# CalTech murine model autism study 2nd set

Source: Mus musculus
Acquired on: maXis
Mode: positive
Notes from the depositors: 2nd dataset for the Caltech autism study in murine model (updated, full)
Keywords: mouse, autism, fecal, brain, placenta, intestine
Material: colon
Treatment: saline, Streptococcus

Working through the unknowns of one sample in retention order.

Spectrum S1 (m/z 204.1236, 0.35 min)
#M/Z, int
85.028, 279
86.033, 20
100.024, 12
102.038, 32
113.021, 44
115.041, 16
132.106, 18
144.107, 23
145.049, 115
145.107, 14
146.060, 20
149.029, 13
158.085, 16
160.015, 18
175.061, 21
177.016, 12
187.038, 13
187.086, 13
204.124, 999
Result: Ion formula C9H18NO4+; adduct and structure open. This scan alone may not settle the call.
Peak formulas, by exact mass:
- 85.028 = C4H5O2+
- 204.124 = precursor
Ranked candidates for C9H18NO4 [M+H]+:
- 0.30 Acetylcarnitine, CC(=O)OC(CC(=O)O)C[N+](C)(C)C
- 0.70 none of these

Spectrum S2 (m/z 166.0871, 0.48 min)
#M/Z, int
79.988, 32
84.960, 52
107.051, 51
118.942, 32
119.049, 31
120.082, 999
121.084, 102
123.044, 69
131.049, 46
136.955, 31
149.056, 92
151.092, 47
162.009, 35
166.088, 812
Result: Tentatively Phenylalanine, NC(Cc1ccccc1)C(=O)O (C9H11NO2, [M+H]+). This scan alone may not settle the call.
Peak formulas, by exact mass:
- 107.051 = C7H7O+ (loss of C2H5NO)
- 120.082 = C8H10N+ (loss of CH2O2)
- 123.044 = C7H7O2+ (loss of C2H5N)
- 166.088 = precursor
Ranked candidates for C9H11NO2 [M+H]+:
- 0.57 Phenylalanine, NC(Cc1ccccc1)C(=O)O
- 0.43 none of these

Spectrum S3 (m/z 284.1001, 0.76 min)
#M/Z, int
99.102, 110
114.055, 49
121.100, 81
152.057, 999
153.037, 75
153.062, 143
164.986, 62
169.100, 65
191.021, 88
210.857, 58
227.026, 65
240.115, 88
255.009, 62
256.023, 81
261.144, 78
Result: Ion C10H14N5O5+, likely [M+H]+ of C10H13N5O5; structure open.
Peak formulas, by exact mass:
- 114.055 = C5H8NO2+
Ranked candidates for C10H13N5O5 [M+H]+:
- 0.12 Guanosine, Nc1nc2c(ncn2C2OC(CO)C(O)C2O)c(=O)[nH]1
- 0.04 Crotonoside, Nc1nc(O)nc2c1ncn2C1OC(CO)C(O)C1O
- 0.84 none of these

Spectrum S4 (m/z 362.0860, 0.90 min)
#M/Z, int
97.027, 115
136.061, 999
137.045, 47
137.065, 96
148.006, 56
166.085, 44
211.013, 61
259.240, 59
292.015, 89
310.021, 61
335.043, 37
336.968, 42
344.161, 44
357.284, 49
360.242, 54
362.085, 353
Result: Ion C11H17N5O7P+, likely [M+H]+ of C11H16N5O7P; structure open.
Peak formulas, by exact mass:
- 97.027 = C3H3N3O+•
- 136.061 = C4H10NO4+
- 211.013 = C4H8N2O6P+
- 362.085 = precursor
Ranked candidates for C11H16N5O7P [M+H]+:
- 0.16 COP(=O)(O)OCC1OC(n2cnc3c(N)ncnc32)C(O)C1O
- 0.84 none of these

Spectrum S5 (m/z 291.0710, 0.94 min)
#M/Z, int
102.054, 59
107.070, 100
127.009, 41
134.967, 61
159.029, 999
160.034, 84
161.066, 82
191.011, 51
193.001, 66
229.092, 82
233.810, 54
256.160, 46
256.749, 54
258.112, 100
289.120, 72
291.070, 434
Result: Likely Inosine, O=c1nc[nH]c2c1ncn2C1OC(CO)C(O)C1O (C10H12N4O5, [M+Na]+). Likely class: Purine nucleosides. This ion alone may not settle the call.
Peak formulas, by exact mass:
- 159.029 = C5H4N4NaO+
- 291.070 = precursor

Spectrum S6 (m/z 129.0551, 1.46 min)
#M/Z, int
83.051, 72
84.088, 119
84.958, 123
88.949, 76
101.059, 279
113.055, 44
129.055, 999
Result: Ion formula probably C6H9O3+. The call may need more than this one scan.

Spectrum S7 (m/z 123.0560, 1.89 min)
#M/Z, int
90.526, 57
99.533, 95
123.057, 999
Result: Ion formula probably C6H7N2O+. This scan alone may not settle the call.

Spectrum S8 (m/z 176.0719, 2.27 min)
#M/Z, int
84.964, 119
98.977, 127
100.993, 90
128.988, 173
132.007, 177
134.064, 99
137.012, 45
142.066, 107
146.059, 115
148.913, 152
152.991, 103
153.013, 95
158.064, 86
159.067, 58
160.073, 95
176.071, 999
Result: Ion formula probably C10H10NO2+. This scan alone may not settle the call.

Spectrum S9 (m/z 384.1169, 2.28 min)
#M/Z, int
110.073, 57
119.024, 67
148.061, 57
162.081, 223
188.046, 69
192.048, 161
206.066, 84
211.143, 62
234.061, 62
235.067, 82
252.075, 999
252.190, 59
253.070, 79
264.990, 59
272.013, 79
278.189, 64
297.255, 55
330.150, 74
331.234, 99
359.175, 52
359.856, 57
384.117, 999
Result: [M+H]+ of C14H17N5O8; probably S-N6-succinyladenosine, O=C(O)CC(Nc1ncnc2c1ncn2C1OC(CO)C(O)C1O)C(=O)O or a near isomer. Likely class: Purine nucleosides.
Peak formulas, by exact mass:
- 110.073 = C5H8N3+
- 148.061 = C5H10NO4+
- 188.046 = C9H6N3O2+
- 252.075 = C9H10N5O4+
- 384.117 = precursor
Ranked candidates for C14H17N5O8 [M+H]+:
- 0.47 S-N6-succinyladenosine, O=C(O)CC(Nc1ncnc2c1ncn2C1OC(CO)C(O)C1O)C(=O)O
- 0.53 none of these

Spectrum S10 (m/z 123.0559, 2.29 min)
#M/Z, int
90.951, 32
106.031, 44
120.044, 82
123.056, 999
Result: Ion formula probably C6H7N2O+.

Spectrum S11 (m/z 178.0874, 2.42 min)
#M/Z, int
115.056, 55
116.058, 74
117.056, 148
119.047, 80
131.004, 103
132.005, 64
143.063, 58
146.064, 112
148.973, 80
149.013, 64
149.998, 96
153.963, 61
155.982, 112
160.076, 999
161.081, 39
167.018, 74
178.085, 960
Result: Ranked ion formulas (unconfirmed): C10H12NO2+, score 0.41.

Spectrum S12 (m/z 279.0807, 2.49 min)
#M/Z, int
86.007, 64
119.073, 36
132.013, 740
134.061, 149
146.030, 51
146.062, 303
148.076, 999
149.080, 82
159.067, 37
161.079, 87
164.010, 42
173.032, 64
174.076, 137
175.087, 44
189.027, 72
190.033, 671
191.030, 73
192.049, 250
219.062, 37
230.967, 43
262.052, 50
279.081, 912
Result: [M+H]+ of C13H14N2O3S; a weak lead is O=C(O)C1CSC(Cc2c[nH]c3ccc(O)cc23)N1 or something close to it. Likely class: Carboxylic acids and derivatives.
Peak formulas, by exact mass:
- 86.007 = C3H4NS+
- 132.013 = C4H6NO2S+
- 134.061 = C8H8NO+
- 146.062 = C9H8NO+
- 148.076 = C9H10NO+
- 175.087 = C10H11N2O+
- 190.033 = C10H8NOS+ (loss of C3H7NO2)
- 192.049 = C10H10NOS+ (loss of C3H5NO2)
- 279.081 = precursor
Ranked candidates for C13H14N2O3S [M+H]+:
- 0.39 O=C(O)C1CSC(Cc2c[nH]c3ccc(O)cc23)N1
- 0.61 none of these

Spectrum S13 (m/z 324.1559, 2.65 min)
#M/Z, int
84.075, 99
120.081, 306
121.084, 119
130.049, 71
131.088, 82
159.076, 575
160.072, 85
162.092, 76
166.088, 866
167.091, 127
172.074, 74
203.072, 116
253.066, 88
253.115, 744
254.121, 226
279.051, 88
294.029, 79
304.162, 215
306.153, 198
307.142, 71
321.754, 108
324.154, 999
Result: By mass alone: 166.088 C9H12NO2+, 120.081 C8H10N+.

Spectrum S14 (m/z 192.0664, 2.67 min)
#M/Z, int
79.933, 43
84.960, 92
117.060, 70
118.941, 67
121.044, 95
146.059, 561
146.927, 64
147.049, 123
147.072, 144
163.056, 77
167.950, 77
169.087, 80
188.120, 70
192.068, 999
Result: Ion formula probably C10H10NO3+. This scan alone may not settle the call.

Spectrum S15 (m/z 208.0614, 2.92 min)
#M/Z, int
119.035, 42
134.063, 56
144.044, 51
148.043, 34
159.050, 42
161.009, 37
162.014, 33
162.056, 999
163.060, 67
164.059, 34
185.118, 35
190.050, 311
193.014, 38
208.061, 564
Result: Ion C10H10NO4+, likely [M+H]+ of C10H9NO4; structure open. This scan alone may not settle the call.
Peak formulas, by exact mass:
- 119.035 = C4H7O4+ (loss of C6H3N)
- 144.044 = C9H6NO+ (loss of CH2O2 + H2O)
- 162.056 = C9H8NO2+ (loss of CH2O2)
- 190.050 = C10H8NO3+ (loss of H2O)
- 208.061 = precursor
